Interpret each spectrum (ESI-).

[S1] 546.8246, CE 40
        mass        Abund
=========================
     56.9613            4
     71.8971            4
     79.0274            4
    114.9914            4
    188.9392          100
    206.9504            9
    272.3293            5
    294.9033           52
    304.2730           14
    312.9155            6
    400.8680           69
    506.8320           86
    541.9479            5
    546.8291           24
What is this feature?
Likely inorganic or metal-containing ion. RT = 15.9 min

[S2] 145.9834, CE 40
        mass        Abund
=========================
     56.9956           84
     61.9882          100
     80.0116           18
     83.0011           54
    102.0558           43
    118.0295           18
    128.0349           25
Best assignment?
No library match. No confident formula. RT = 15.9 min

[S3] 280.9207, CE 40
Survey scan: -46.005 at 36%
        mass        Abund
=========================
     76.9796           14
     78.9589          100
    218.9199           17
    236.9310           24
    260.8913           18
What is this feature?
Likely inorganic or metal-containing ion. RT = 15.9 min

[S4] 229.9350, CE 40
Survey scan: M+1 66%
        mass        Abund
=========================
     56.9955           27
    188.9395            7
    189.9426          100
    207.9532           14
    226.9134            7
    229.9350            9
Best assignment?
Likely inorganic or metal-containing ion. RT = 15.9 min

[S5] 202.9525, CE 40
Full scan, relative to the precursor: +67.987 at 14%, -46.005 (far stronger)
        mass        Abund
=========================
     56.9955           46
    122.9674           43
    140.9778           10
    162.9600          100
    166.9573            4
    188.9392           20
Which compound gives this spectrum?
Likely inorganic or metal-containing ion. RT = 15.9 min

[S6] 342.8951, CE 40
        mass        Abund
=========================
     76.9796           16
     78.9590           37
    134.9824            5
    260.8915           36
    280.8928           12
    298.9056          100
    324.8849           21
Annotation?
Likely inorganic or metal-containing ion. RT = 15.9 min

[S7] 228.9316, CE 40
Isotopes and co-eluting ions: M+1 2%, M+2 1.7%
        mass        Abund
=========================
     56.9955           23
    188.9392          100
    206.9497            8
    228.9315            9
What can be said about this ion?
Likely inorganic or metal-containing ion. RT = 16.0 min

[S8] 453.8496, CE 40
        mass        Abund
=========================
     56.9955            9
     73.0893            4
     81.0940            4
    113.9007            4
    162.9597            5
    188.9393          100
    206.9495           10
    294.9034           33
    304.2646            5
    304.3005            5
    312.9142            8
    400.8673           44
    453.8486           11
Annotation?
Likely inorganic or metal-containing ion. RT = 16.0 min

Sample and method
Instrument: Thermo Q Exactive HF-X Orbitrap
Study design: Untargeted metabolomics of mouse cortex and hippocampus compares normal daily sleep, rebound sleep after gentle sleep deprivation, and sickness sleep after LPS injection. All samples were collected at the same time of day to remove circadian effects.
Run type: pooled QC
Method: data-dependent MS/MS, negative mode
Sample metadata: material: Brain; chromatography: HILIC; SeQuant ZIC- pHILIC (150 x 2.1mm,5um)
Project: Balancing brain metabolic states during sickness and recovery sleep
